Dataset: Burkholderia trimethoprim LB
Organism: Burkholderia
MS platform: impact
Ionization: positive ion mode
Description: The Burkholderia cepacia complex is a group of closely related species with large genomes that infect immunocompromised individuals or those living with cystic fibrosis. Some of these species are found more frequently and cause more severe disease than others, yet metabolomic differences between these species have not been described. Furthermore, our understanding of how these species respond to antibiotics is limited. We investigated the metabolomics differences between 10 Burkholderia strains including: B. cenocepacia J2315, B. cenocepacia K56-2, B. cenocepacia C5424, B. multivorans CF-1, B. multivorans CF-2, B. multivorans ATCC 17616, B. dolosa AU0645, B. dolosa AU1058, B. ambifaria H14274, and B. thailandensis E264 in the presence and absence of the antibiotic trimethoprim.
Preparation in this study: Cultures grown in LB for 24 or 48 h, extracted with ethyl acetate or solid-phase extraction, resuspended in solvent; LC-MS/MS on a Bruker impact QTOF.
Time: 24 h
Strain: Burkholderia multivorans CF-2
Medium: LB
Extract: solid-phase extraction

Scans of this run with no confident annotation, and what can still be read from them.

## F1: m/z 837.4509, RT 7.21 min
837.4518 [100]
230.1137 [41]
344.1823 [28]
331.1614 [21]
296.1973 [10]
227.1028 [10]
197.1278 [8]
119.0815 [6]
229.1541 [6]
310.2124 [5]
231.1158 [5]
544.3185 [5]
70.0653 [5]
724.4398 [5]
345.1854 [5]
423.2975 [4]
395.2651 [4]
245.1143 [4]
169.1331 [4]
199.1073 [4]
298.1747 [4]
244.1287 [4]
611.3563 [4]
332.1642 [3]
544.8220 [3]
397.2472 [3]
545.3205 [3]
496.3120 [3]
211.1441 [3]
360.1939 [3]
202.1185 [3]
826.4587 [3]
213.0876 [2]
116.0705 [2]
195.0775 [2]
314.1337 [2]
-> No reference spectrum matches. No confident formula. Fragments with one fitting formula: 116.0705 C5H10NO2+, 70.0653 C4H8N+.

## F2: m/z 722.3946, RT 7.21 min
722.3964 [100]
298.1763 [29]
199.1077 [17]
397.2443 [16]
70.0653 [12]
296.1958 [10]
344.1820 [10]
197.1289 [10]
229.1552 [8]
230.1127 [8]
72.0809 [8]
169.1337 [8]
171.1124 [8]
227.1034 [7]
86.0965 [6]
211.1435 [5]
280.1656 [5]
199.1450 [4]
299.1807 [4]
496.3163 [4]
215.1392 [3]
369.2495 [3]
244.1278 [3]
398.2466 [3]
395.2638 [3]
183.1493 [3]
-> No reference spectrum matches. No confident formula. Fragments with one fitting formula: 169.1337 C9H17N2O+, 86.0965 C5H12N+, 72.0809 C4H10N+, 70.0653 C4H8N+. Possible markers: 86.0965 (leucine or isoleucine immonium), 70.0653 (proline immonium).

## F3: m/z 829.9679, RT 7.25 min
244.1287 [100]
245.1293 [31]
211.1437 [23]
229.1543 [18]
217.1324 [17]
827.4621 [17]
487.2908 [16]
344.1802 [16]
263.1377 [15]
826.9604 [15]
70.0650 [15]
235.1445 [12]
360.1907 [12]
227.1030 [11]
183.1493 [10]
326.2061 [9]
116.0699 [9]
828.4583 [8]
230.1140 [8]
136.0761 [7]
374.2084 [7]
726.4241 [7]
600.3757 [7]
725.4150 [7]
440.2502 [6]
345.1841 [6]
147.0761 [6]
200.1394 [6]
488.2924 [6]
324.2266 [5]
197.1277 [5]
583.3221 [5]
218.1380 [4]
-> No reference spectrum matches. No confident formula. Fragments with one fitting formula: 147.0761 C5H11N2O3+, 136.0761 C8H10NO+, 116.0699 C5H10NO2+, 70.0650 C4H8N+.

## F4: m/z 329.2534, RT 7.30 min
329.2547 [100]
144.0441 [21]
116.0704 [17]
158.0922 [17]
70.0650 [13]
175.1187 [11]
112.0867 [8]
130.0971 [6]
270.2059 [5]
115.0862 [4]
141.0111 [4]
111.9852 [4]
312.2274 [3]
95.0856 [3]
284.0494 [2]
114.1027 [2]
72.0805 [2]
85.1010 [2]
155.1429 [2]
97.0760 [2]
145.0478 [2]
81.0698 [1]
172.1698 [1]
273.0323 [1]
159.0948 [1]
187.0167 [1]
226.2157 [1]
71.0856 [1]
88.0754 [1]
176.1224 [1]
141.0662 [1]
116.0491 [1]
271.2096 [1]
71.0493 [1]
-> Tentatively C10:0 N-Acyl Arginine, CCCCCCCCCC(=O)NC(CCCNC(=N)N)C(=O)O or a related isomer (C16H32N4O3, [M+H]+). The candidate was generated in silico. Likely class: Carboxylic acids and derivatives. Estimated probability 0.50.
Annotated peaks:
  70.0650 = C4H8N+
  71.0493 = C4H7O+
  71.0856 = C5H11+
  72.0805 = C4H10N+
  81.0698 = C6H9+
  85.1010 = C6H13+
  88.0754 = C4H10NO+
  95.0856 = C7H11+
  97.0760 = C5H9N2+
  112.0867 = C5H10N3+
  114.1027 = C5H12N3+
  115.0862 = C5H11N2O+
  116.0491 = C8H6N+
  116.0704 = C5H10NO2+
  130.0971 = C5H12N3O+ loss of C11H21NO2
  141.0662 = C6H9N2O2+ loss of C10H24N2O
  144.0441 = C9H6NO+ loss of C7H27N3O2
  155.1429 = C10H19O+ loss of C6H14N4O2
  158.0922 = C6H12N3O2+ loss of C10H21NO
  172.1698 = C10H22NO+ loss of C6H11N3O2
  175.1187 = C6H15N4O2+ loss of C10H18O
  226.2157 = C14H28NO+ loss of C2H5N3O2
  270.2059 = C15H28NO3+ loss of CH5N3
  312.2274 = C16H30N3O3+ loss of NH3
  329.2547 = C16H33N4O3+ (precursor)
Ranked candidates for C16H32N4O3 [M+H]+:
  50% C10:0 N-Acyl Arginine, CCCCCCCCCC(=O)NC(CCCNC(=N)N)C(=O)O (in silico)
  50% none of these

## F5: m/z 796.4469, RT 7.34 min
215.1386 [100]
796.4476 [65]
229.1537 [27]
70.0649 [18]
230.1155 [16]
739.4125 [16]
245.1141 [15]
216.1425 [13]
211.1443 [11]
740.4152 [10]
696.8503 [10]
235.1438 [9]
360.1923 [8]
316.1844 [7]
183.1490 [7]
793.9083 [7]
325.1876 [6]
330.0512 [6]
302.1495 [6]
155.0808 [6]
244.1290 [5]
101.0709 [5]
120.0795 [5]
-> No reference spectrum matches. No confident formula. Fragments with one fitting formula: 101.0709 C4H9N2O+, 70.0649 C4H8N+. Possible markers: 70.0649 (proline immonium).

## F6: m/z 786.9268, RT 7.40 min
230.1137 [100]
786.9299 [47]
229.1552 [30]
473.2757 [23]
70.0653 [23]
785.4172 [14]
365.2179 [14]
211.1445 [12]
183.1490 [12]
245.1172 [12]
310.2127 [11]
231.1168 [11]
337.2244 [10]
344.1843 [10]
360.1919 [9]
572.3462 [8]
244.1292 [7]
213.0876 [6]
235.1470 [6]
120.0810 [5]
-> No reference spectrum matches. No confident formula. Fragments with one fitting formula: 70.0653 C4H8N+. Possible markers: 70.0653 (proline immonium).

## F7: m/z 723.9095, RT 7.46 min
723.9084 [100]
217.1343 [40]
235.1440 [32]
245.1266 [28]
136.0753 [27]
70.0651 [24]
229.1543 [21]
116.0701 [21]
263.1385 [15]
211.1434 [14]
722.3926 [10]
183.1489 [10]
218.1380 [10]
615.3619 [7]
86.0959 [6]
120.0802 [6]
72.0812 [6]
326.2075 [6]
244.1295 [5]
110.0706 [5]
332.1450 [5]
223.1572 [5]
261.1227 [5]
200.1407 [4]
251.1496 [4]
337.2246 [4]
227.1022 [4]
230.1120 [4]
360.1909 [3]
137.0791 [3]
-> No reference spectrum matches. No confident formula. Fragments with one fitting formula: 116.0701 C5H10NO2+, 110.0706 C5H8N3+, 86.0959 C5H12N+, 72.0812 C4H10N+, 70.0651 C4H8N+. Possible markers: 86.0959 (leucine or isoleucine immonium), 70.0651 (proline immonium).

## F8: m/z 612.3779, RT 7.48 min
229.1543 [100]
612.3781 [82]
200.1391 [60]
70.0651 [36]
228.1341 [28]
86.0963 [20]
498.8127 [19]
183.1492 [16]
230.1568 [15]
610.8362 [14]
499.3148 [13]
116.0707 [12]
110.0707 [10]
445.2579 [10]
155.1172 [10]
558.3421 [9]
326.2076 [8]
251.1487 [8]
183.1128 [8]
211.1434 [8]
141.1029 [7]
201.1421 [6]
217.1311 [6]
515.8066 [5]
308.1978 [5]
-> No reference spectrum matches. No confident formula. Fragments with one fitting formula: 116.0707 C5H10NO2+, 110.0707 C5H8N3+, 86.0963 C5H12N+, 70.0651 C4H8N+. Possible markers: 86.0963 (leucine or isoleucine immonium), 70.0651 (proline immonium).

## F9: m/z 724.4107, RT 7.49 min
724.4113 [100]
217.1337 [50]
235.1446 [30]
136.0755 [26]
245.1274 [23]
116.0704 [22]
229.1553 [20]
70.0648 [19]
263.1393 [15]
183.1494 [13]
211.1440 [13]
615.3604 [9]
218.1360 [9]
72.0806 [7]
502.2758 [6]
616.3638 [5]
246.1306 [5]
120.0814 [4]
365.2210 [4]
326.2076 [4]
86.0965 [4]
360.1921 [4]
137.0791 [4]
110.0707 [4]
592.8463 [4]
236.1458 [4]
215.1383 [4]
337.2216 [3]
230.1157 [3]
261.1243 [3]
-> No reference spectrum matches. No confident formula. Fragments with one fitting formula: 136.0755 C8H10NO+, 116.0704 C5H10NO2+, 110.0707 C5H8N3+, 86.0965 C5H12N+, 72.0806 C4H10N+, 70.0648 C4H8N+. Possible markers: 136.0755 (tyrosine immonium), 70.0648 (proline immonium).

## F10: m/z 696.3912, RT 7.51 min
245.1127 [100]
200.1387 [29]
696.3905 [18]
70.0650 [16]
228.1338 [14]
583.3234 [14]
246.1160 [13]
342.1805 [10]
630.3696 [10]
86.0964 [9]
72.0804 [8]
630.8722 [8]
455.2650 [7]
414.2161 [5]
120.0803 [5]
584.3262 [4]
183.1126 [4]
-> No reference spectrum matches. No confident formula. Fragments with one fitting formula: 86.0964 C5H12N+, 72.0804 C4H10N+, 70.0650 C4H8N+. Possible markers: 70.0650 (proline immonium).

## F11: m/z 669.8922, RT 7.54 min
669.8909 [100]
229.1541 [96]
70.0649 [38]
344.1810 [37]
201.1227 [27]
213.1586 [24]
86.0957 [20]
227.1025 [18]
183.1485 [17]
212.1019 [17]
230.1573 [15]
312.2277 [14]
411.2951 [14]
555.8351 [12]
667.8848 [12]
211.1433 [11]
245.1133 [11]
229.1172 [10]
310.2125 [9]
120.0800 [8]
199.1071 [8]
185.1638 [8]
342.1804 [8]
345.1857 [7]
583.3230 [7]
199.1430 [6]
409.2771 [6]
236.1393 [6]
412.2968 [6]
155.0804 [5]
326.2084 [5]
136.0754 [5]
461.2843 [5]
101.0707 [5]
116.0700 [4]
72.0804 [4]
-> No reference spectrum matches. No confident formula. Fragments with one fitting formula: 86.0957 C5H12N+, 70.0649 C4H8N+. Possible markers: 86.0957 (leucine or isoleucine immonium), 70.0649 (proline immonium).

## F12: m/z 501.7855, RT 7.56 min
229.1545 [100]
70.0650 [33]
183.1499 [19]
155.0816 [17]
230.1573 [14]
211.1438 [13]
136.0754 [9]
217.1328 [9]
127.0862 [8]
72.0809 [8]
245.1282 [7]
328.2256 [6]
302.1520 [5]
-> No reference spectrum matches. No confident formula. Fragments with one fitting formula: 72.0809 C4H10N+, 70.0650 C4H8N+. Possible markers: 70.0650 (proline immonium).

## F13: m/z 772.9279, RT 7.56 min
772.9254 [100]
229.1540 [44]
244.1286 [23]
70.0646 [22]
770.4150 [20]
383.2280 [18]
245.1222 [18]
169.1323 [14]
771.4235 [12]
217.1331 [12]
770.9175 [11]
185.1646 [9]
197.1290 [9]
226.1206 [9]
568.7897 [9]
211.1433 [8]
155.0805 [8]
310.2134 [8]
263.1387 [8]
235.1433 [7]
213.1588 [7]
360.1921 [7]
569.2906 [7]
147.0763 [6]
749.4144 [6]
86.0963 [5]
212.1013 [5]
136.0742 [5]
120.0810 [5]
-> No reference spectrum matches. No confident formula. Fragments with one fitting formula: 86.0963 C5H12N+, 70.0646 C4H8N+. Possible markers: 70.0646 (proline immonium).

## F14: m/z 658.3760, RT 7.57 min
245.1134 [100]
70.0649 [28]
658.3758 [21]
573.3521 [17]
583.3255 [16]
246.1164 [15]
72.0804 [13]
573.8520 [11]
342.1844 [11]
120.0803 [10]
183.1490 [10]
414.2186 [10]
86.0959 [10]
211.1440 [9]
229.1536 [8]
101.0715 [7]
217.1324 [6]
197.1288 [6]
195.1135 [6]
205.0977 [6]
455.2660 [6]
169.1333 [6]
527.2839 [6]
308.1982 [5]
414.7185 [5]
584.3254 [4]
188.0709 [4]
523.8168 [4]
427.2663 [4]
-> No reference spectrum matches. No confident formula. Fragments with one fitting formula: 101.0715 C4H9N2O+, 86.0959 C5H12N+, 72.0804 C4H10N+, 70.0649 C4H8N+. Possible markers: 70.0649 (proline immonium).

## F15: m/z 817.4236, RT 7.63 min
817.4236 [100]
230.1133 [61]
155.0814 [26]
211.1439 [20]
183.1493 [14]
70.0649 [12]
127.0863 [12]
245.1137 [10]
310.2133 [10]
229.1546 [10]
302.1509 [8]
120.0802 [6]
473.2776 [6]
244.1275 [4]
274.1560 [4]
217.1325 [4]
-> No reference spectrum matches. No confident formula. Fragments with one fitting formula: 70.0649 C4H8N+. Possible markers: 70.0649 (proline immonium).
